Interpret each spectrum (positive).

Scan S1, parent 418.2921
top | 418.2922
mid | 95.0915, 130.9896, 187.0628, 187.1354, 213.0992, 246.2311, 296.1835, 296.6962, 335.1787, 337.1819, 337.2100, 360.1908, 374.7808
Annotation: Ion formula C23H41NNaO4+; adduct and structure open. This ion alone may not settle the call. Retention 9.1 min.

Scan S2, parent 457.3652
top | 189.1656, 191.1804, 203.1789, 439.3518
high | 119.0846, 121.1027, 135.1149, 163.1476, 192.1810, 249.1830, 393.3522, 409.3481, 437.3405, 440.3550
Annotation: Ion formula C30H49O3+; adduct and structure open. A better scan would help confirm this. Retention 9.3 min.

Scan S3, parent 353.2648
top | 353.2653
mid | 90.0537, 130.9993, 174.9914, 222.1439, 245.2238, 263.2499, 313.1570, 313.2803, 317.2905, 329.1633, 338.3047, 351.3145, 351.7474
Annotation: Best ion formula, uncertain: C19H38NaO4+. This ion alone may not settle the call. Retention 9.5 min.

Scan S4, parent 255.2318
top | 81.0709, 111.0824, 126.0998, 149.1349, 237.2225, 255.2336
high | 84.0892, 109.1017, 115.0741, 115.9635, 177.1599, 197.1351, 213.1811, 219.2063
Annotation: Fragments with one fitting formula: 109.1017 C8H13+. Retention 9.5 min.

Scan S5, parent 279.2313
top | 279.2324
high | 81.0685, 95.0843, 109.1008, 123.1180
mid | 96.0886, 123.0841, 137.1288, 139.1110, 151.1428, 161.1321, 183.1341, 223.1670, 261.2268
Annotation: Ion formula C18H31O2+; adduct and structure open. Retention 9.2 min.

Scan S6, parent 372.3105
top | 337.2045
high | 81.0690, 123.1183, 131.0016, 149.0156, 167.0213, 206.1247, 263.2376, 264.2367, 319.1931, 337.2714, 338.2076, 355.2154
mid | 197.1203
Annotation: Best ion formula, uncertain: C21H42NO4+. A better scan would help confirm this. Much of the strong signal is not assigned to this ion. Retention 9.1 min.

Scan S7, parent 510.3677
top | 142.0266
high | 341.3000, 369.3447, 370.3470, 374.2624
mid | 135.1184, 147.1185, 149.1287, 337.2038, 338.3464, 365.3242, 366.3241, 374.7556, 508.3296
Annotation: [M+H]+ of C29H52NO4P; a weak lead is CC(C)CCCC(C)C1CCC2C3CC=C4CC(OP(=O)(O)OCCN)CCC4(C)C3CCC12C or something close to it. A better scan would help confirm this. Estimated probability 0.69. Retention 9.2 min.
Possible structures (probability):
- CC(C)CCCC(C)C1CCC2C3CC=C4CC(OP(=O)(O)OCCN)CCC4(C)C3CCC12C as [M+H]+: 0.19
- CC(C)CCCC(C)C1CCC2C3CC=C4CC(OP5(=O)OCCO5)CCC4(C)C3CCC12C as [M+NH4]+: 0.04
- none of these: 0.77
Peak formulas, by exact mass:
- 142.0266 = C2H9NO4P+

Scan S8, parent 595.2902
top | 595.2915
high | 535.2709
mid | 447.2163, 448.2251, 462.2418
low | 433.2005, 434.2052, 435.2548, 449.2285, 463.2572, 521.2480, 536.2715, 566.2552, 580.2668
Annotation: Best ion formula, uncertain: C35H39N4O5+. Estimated probability 0.56. Retention 9.4 min.
Peak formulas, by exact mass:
- 434.2052 = C25H28N3O4+
- 435.2548 = C29H31N4+
- 449.2285 = C26H31N3O4+•
- 462.2418 = C32H32NO2+
- 463.2572 = C28H35N2O4+
- 535.2709 = C33H35N4O3+ loss of C2H4O2
- 580.2668 = C34H36N4O5+•
- 595.2915 = precursor

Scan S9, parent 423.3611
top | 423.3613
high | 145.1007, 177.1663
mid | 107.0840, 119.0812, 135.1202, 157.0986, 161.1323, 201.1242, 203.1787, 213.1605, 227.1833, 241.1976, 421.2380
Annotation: Fragments with one fitting formula: 161.1323 C12H17+, 145.1007 C11H13+, 119.0812 C4H11N2O2+. Retention 9.2 min.

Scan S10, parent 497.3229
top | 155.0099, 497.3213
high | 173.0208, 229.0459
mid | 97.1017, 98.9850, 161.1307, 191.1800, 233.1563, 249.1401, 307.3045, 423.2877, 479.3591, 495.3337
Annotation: Likely the lipid LPG O-18:1 (C24H49O8P, [M+H]+). Estimated probability 0.83. Retention 9.4 min.
Peak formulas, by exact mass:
- 97.1017 = C7H13+
- 98.9850 = H4O4P+
- 155.0099 = C3H8O5P+
- 173.0208 = C3H10O6P+
- 191.1800 = C14H23+
- 229.0459 = C6H14O7P+
- 423.2877 = C21H44O6P+ loss of C3H6O2
- 497.3213 = precursor

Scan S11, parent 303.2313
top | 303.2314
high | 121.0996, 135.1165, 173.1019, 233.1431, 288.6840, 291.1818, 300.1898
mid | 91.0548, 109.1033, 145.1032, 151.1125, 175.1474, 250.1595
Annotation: Best ion formula, uncertain: C20H31O2+. Retention 9.1 min.

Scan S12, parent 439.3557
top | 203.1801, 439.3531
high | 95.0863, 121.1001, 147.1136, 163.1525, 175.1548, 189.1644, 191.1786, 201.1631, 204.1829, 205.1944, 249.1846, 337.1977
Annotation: Ranked ion formulas (unconfirmed): C30H47O2+ (41% of fragment height). Retention 9.3 min.

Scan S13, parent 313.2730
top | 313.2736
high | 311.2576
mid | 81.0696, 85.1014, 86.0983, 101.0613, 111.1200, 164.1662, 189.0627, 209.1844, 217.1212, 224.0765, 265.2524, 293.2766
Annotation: Fragments with one fitting formula: 85.1014 C6H13+, 81.0696 C6H9+. Retention 9.4 min.

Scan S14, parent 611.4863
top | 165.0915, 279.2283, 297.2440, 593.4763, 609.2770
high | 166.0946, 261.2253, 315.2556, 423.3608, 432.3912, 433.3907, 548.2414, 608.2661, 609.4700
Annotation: Best ion formula, uncertain: C36H67O7+. A better scan would help confirm this. Much of the strong signal is not assigned to this ion. Retention 9.3 min.

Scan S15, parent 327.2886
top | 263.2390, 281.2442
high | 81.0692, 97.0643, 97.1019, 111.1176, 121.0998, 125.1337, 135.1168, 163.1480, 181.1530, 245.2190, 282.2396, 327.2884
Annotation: Best ion formula, uncertain: C20H39O3+. Retention 9.5 min.

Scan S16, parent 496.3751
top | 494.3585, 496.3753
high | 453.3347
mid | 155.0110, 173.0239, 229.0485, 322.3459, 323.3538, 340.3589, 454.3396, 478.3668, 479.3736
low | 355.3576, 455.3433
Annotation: Ion formula C25H55NO6P+; adduct and structure open. Retention 9.5 min.

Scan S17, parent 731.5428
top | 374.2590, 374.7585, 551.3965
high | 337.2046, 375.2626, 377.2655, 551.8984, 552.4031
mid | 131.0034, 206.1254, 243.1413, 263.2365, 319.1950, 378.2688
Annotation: Ion formula C42H76NaO8+; adduct and structure open. Retention 9.0 min.

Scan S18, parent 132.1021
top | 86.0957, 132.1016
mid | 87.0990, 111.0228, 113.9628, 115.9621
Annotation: [M+H]+ of C6H13NO2; a weak lead is Leucine, CC(C)CC(N)C(=O)O or something close to it. Estimated probability 0.55. Retention 9.4 min.
Possible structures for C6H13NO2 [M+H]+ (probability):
- Leucine, CC(C)CC(N)C(=O)O: 0.55
- Isoleucine, CCC(C)C(N)C(=O)O: 0.06
- none of these: 0.39
Peak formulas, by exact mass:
- 86.0957 = C5H12N+ loss of CH2O2
- 132.1016 = precursor

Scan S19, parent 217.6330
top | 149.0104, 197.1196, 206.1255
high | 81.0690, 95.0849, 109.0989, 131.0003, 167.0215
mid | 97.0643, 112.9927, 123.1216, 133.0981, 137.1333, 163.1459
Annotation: Not annotated. Retention 9.1 min.

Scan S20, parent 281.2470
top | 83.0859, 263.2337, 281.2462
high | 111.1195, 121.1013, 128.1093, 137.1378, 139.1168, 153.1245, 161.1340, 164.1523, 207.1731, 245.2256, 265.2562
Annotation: Precursor loses 2 H2O to 245.2256. Fragments with one fitting formula: 121.1013 C9H13+, 83.0859 C6H11+. Retention 9.6 min.

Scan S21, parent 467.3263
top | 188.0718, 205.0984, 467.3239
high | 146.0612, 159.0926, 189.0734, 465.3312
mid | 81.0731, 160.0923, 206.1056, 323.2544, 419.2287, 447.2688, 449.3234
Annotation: Ion formula C29H43N2O3+; adduct and structure open. Retention 9.5 min.

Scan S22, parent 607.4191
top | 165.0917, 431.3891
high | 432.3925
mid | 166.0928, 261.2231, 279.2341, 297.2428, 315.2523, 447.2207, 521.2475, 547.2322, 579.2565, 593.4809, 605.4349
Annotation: Best ion formula, uncertain: C35H59O8+. A better scan would help confirm this. Estimated probability 0.82. Retention 9.3 min.
Peak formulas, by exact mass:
- 165.0917 = C10H13O2+
- 297.2428 = C18H33O3+
- 315.2523 = C18H35O4+
- 431.3891 = C29H51O2+

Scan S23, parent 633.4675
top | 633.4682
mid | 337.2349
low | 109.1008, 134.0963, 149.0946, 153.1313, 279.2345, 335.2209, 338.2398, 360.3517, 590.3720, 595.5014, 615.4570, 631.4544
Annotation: Precursor loses H2O to 615.4570. Fragments with one fitting formula: 134.0963 C9H12N+, 109.1008 C8H13+. Retention 9.5 min.

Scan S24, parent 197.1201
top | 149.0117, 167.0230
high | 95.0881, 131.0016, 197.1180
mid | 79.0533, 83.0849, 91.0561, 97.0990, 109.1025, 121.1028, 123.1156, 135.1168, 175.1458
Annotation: No annotation. Retention 9.0 min.

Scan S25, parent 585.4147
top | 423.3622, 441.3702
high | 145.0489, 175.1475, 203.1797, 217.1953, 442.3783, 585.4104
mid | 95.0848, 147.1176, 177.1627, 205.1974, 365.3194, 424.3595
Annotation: Best ion formula, uncertain: C36H57O6+. Estimated probability 0.86. Retention 9.2 min.
Peak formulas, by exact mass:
- 95.0848 = C7H11+
- 145.0489 = C6H9O4+
- 147.1176 = C11H15+
- 175.1475 = C13H19+
- 177.1627 = C13H21+
- 203.1797 = C15H23+
- 217.1953 = C16H25+
- 365.3194 = C27H41+
- 423.3622 = C30H47O+
- 441.3702 = C30H49O2+
- 442.3783 = C30H50O2+•
- 585.4104 = precursor

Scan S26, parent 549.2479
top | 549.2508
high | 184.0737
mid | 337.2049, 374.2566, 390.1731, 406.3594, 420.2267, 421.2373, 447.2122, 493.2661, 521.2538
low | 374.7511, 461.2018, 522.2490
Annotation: Precursor loses CO to 521.2538. Retention 9.3 min.

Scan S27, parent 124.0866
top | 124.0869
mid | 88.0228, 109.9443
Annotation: Best ion formula, uncertain: C6H10N3+. A better scan would help confirm this. Retention 9.4 min.

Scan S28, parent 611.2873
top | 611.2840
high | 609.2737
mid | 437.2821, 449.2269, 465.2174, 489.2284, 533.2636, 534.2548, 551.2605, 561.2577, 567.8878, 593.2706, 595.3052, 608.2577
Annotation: Ion formula C35H39N4O6+; adduct and structure open. A better scan would help confirm this. Retention 9.1 min.

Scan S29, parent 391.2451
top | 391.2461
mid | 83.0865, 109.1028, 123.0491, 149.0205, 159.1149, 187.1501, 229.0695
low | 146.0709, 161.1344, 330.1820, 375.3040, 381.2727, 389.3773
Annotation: Best ion formula, uncertain: C21H36NaO5+. Retention 9.2 min.

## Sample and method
Sample origin: Mus musculus
MS platform: maXis
Preparation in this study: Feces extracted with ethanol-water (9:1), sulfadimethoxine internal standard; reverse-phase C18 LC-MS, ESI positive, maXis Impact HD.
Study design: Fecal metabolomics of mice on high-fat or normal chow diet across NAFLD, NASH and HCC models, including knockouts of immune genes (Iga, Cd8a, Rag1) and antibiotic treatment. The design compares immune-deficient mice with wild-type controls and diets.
Strain: FVB
Method: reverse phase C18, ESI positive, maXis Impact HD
Time: 2-3 months
Extract: ethanol-water (9:1)
Treatment: normal chow diet
Material: feces
Antibiotics: none
Project: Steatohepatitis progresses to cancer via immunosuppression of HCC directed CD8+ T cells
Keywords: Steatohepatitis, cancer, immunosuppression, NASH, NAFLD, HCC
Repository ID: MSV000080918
